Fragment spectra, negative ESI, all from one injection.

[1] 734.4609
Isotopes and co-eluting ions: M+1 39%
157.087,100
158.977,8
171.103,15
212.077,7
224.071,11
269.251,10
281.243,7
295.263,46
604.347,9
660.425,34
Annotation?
No confident match or formula. Elutes at 4.1 min. Energy setting: 30.

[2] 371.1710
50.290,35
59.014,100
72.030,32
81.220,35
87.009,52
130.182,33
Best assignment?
Tentative composition C18H27O8-. The spectrum may be mixed. Elutes at 4.1 min. Energy setting: 30.
Peaks: 59.014 = C2H3O2- | 87.009 = C3H3O3-

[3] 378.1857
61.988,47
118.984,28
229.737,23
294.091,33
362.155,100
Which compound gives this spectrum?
Tentative formulas, best first: C19H28N3O3S-, score 0.35. Elutes at 4.1 min. Energy setting: 30.

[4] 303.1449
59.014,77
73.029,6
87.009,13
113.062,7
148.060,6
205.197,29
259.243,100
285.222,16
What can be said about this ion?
Tentative composition C14H23O7-. This scan alone may not settle the call. The spectrum may be mixed. Elutes at 4.1 min. Energy setting: 30.

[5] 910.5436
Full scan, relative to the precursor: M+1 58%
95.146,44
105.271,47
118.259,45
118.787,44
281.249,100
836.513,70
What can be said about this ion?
Tentative composition C48H81NO13P-. This ion alone may not settle the call. Much of the strong signal is not assigned to this ion. Elutes at 4.1 min. Energy setting: 30.

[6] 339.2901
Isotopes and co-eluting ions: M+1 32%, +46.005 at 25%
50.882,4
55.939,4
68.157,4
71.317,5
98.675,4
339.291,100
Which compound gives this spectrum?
Tentative composition C21H39O3-. This scan alone may not settle the call. Elutes at 4.1 min. Energy setting: 30.

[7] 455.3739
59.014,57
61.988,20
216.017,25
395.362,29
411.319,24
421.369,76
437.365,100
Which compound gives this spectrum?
The ion is C27H51O5-. The spectrum may be mixed. Elutes at 4.1 min. Energy setting: 30.

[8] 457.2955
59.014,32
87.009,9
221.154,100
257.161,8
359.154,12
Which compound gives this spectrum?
Tentative formulas, best first: C28H41O5-, score 0.90. Top candidate: [M-H]- of C28H42O5. Under C28H41O5-: fragment formulas: 221.154 C14H21O2-, 87.009 C3H3O3-, 59.014 C2H3O2-. The spectrum may be mixed. Elutes at 4.1 min. Energy setting: 30.

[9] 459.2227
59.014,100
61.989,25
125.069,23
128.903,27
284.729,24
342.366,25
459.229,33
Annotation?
Tentative composition C22H35O10-. This ion alone may not settle the call. The spectrum may be mixed. Elutes at 4.1 min. Energy setting: 30.

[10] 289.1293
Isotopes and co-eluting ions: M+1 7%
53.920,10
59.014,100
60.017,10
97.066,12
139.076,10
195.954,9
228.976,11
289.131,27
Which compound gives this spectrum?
The ion is C13H21O7-. This scan alone may not settle the call. Elutes at 4.1 min. Energy setting: 30.
Peaks: 59.014 = C2H3O2- | 97.066 = C6H9O- | 139.076 = C8H11O2- | 289.131 = C13H21O7- (precursor)

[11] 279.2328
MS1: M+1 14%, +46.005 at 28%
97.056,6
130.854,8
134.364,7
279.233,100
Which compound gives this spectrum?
Tentative composition C18H31O2-. This scan alone may not settle the call. Elutes at 4.1 min. Energy setting: 30.

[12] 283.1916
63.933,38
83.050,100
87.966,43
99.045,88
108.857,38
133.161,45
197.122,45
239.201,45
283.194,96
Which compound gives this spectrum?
The ion is C16H27O4-. This scan alone may not settle the call. The spectrum may be mixed. Elutes at 4.1 min. Energy setting: 30.
Peaks: 83.050 = C5H7O- | 99.045 = C5H7O2- | 239.201 = C15H27O2- (CO2 lost) | 283.194 = C16H27O4- (precursor)

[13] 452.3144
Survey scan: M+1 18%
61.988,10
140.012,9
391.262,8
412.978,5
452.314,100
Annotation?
Tentative composition C22H47NO6P-. Likely class: Glycerophospholipids. Elutes at 4.1 min. Energy setting: 30.
Peaks: 140.012 = C2H7NO4P- | 391.262 = C20H40O5P- (C2H7NO lost) | 452.314 = C22H47NO6P- (precursor)

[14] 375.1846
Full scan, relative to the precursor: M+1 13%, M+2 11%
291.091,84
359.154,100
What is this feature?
Tentative formulas, best first: C18H31O6S-, score 0.14. Elutes at 4.1 min. Energy setting: 30.

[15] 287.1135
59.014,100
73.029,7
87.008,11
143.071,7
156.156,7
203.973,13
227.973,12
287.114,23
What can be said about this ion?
Tentative composition C13H19O7-. The spectrum may be mixed. Elutes at 4.1 min. Energy setting: 30.
Peaks: 59.014 = C2H3O2- | 73.029 = C3H5O2- | 87.008 = C3H3O3- | 143.071 = C7H11O3- | 287.114 = C13H19O7- (precursor)

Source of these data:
Sample origin: Caenorhabditis elegans
Instrument: Thermo Orbitrap ID-X Tribrid
Study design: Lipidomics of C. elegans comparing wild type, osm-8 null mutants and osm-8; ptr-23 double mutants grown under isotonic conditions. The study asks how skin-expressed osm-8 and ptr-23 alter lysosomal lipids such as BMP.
Medium: NGM plates with OP50, 51 mM NaCl
Material: whole worms (day 1 adults)
Method: negative mode lipidomics, C18
Time: day 1 adult
Genotype: osm-8(dr170) mutant
Dataset: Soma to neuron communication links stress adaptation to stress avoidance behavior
